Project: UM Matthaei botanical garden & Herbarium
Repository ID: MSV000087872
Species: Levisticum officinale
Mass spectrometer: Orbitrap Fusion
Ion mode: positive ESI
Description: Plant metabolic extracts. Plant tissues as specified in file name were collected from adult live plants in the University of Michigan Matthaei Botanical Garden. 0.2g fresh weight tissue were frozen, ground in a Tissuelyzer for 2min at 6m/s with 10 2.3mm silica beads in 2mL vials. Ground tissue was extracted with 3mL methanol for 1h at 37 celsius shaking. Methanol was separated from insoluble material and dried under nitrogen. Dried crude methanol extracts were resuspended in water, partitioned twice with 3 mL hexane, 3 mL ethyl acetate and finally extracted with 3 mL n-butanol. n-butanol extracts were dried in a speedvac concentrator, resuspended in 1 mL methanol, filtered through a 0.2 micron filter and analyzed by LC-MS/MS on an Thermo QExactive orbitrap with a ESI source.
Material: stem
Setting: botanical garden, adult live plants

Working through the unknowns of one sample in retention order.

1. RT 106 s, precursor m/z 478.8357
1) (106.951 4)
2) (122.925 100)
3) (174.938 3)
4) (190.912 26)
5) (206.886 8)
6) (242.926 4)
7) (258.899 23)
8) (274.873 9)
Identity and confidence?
Reads as inorganic or metal-containing ion.

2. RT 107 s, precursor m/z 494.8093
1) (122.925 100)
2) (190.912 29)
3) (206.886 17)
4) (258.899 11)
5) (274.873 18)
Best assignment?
Reads as inorganic or metal-containing ion.

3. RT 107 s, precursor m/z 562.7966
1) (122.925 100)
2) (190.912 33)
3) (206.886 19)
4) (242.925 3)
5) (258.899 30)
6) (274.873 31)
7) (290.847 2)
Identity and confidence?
Reads as inorganic or metal-containing ion.

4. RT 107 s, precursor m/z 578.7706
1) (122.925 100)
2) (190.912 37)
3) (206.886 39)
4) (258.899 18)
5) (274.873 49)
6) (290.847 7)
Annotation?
Reads as inorganic or metal-containing ion.

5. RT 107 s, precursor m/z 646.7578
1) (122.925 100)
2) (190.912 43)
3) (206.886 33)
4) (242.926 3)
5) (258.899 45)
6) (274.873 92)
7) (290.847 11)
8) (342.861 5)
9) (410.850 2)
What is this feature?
Reads as inorganic or metal-containing ion.

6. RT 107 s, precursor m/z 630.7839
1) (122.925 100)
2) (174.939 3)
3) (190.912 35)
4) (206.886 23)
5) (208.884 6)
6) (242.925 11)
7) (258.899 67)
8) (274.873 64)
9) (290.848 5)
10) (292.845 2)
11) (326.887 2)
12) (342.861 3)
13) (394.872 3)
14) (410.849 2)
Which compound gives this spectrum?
Reads as inorganic or metal-containing ion.

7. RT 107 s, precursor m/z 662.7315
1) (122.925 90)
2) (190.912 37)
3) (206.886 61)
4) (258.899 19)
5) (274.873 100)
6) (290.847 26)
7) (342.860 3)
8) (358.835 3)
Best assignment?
Reads as inorganic or metal-containing ion.

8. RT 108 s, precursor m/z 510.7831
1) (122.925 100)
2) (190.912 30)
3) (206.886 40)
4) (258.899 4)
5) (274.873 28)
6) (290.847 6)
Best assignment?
Reads as inorganic or metal-containing ion.

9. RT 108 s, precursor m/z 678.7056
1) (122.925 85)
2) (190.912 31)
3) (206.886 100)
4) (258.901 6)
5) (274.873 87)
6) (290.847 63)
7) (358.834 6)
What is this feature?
Reads as inorganic or metal-containing ion.

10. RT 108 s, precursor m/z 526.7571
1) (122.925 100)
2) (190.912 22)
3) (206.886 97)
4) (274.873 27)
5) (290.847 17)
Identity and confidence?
Reads as inorganic or metal-containing ion.

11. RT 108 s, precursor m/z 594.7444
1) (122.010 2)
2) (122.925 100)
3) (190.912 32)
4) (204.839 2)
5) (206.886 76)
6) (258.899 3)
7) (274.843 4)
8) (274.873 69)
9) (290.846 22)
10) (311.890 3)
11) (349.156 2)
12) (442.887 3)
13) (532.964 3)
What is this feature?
Reads as inorganic or metal-containing ion.

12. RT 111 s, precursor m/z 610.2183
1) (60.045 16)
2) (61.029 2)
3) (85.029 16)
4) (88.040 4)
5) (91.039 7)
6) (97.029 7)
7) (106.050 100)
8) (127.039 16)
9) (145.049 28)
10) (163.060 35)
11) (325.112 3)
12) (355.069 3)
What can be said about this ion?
By mass alone: 127.039 C6H7O3+, 106.050 C3H8NO3+, 97.029 C5H5O2+, 91.039 C3H7O3+, 85.029 C4H5O2+, 60.045 C2H6NO+.

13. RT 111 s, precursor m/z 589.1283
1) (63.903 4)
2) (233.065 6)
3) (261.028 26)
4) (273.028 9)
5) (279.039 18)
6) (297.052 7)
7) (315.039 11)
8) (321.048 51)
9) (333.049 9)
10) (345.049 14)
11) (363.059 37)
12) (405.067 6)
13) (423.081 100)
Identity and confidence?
Formula candidates: C19H30N2O17P+ 0.09.

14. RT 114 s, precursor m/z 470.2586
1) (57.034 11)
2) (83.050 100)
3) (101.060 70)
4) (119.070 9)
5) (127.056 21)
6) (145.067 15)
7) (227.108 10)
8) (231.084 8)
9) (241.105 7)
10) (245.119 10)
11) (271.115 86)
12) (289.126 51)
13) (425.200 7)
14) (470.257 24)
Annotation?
By mass alone: 119.070 C5H11O3+, 101.060 C5H9O2+, 83.050 C5H7O+, 57.034 C3H5O+.

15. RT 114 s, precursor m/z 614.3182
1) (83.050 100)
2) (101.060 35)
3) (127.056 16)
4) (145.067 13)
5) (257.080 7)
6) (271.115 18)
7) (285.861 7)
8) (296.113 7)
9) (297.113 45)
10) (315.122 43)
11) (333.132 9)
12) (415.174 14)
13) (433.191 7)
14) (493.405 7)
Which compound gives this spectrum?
By mass alone: 101.060 C5H9O2+, 83.050 C5H7O+.
